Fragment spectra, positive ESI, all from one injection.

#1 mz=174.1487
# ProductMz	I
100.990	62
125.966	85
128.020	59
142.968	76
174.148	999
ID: The ion is C9H20NO2+. It comes off at 0.8 min.

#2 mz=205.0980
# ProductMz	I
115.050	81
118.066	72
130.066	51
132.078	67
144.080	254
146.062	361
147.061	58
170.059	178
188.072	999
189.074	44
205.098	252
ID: Tentative composition C11H13N2O2+. A better scan would help confirm this. It comes off at 2.0 min.

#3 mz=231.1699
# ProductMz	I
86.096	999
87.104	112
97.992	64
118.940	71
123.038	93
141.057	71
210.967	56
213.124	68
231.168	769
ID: By mass alone: 86.096 C5H12N+. Formula candidates: C11H23N2O3+ 0.27. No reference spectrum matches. It comes off at 2.0 min.

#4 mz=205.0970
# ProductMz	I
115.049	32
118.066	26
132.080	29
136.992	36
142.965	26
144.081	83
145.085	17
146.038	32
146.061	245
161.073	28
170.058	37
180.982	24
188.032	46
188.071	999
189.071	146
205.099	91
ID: Likely Tryptophan, NC(Cc1c[nH]c2ccccc12)C(=O)O (C11H12N2O2, [M+H]+). Class: Indoles and derivatives. A better scan would help confirm this. Estimated probability 0.72. It comes off at 2.0 min.
Assigned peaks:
- 188.071: C11H10NO2+
- 146.061: C9H8NO+
- 144.081: C10H10N+
Structure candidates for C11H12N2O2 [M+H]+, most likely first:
- Tryptophan, NC(Cc1c[nH]c2ccccc12)C(=O)O 0.72
- none of these 0.28

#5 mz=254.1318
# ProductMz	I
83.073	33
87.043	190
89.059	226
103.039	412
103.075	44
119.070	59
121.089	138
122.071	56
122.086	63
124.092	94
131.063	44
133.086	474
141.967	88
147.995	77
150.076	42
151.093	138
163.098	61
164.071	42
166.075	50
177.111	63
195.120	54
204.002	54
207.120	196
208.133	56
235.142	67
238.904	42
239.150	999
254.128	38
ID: By mass alone: 87.043 C4H7O2+. Formula: undetermined. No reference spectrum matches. It comes off at 2.1 min.

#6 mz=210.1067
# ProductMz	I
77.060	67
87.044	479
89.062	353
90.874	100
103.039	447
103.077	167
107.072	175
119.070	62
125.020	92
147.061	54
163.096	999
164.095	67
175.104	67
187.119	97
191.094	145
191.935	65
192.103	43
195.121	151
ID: By mass alone: 103.039 C4H7O3+, 77.060 C3H9O2+. Formula: undetermined. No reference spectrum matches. It comes off at 1.7 min.

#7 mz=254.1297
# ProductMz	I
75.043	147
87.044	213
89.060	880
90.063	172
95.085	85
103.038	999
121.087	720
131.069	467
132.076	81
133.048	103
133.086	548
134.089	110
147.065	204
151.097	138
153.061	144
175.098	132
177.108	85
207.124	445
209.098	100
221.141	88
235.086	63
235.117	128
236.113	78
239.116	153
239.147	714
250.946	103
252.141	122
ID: By mass alone: 95.085 C7H11+. Formula: undetermined. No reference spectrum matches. It comes off at 2.2 min.

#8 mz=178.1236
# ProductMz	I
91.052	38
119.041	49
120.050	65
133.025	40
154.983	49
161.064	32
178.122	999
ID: Tentative composition C11H16NO+. A better scan would help confirm this. It comes off at 1.9 min.

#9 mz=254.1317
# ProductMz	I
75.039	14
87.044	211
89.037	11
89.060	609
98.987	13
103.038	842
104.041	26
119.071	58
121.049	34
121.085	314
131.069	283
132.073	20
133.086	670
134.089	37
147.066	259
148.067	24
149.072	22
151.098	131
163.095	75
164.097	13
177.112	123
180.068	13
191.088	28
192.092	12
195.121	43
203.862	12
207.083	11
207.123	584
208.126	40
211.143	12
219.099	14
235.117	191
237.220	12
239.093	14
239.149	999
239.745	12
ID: By mass alone: 121.085 C5H13O3+. Formula: undetermined. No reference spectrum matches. It comes off at 2.2 min.

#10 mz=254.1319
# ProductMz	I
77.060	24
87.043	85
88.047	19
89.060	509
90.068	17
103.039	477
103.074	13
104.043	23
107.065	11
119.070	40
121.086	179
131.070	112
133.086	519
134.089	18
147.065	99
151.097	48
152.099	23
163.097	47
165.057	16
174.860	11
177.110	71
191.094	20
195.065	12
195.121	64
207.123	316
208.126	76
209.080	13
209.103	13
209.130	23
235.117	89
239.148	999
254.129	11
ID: By mass alone: 87.043 C4H7O2+. Formula: undetermined. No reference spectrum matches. It comes off at 2.2 min.

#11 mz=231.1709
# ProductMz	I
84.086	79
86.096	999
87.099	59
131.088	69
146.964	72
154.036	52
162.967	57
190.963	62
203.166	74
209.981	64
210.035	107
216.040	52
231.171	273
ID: Tentatively H-Ile-Val-OH, CCC(C)C(N)C(=O)NC(C(=O)O)C(C)C or a related isomer (C11H22N2O3, [M+H]+). Class: Carboxylic acids and derivatives. A better scan would help confirm this. Estimated probability 0.54. It comes off at 1.9 min.
Assigned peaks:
- 231.171: precursor
- 86.096: C5H12N+
Structure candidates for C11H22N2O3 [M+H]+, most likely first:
- H-Ile-Val-OH, CCC(C)C(N)C(=O)NC(C(=O)O)C(C)C 0.47
- Leucylvaline, CC(C)CC(N)C(=O)NC(C(=O)O)C(C)C 0.06
- none of these 0.47

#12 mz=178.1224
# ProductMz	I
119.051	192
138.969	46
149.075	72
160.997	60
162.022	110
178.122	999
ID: Tentative composition C11H16NO+. It comes off at 1.8 min.

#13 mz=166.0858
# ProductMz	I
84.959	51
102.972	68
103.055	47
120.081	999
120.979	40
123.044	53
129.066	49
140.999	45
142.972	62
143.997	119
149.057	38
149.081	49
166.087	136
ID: The ion is C9H12NO2+. A better scan would help confirm this. Estimated probability 0.97. It comes off at 0.8 min.
Assigned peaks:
- 166.087: precursor
- 123.044: C7H7O2+
- 120.081: C8H10N+
- 103.055: C8H7+
Structure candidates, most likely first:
- Cinnamic acid, O=C(O)C=Cc1ccccc1 as [M+NH4]+ 0.30
- Phenylalanine, NC(Cc1ccccc1)C(=O)O as [M+H]+ 0.05
- none of these 0.65

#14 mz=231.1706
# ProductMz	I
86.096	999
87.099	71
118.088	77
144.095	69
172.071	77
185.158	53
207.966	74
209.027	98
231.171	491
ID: Likely formula C11H22N2O3 ([M+H]+, ion C11H23N2O3+). Class: Carboxylic acids and derivatives. A better scan would help confirm this. Estimated probability 0.93. It comes off at 2.0 min.
Assigned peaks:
- 231.171: precursor
- 86.096: C5H12N+
Structure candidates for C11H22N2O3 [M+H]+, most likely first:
- CCCCNCC(=O)NC(C(=O)O)C(C)C 0.30
- Leucylvaline, CC(C)CC(N)C(=O)NC(C(=O)O)C(C)C 0.11
- H-Ile-Val-OH, CCC(C)C(N)C(=O)NC(C(=O)O)C(C)C 0.06
- Valylleucine, CC(C)CC(NC(=O)C(N)C(C)C)C(=O)O 0.04
- none of these 0.49

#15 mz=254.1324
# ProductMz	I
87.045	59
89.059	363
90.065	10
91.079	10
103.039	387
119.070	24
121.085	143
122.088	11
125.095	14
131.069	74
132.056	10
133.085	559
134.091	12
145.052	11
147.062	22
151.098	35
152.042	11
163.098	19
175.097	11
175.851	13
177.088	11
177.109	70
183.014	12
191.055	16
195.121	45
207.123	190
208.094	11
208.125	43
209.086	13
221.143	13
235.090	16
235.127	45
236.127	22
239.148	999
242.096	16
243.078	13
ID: By mass alone: 121.085 C5H13O3+, 89.059 C4H9O2+. Formula: undetermined. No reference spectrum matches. It comes off at 2.2 min.

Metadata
Sample origin: Homo sapiens
Acquired on: maXis impact HD
Material: stool (fecal swab)
Extract: 90% ethanol-water
Method: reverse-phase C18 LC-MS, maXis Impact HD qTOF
Study: American Gut Phase 1 - Metabolomics
Tags: human, stool, fecal, metabolome
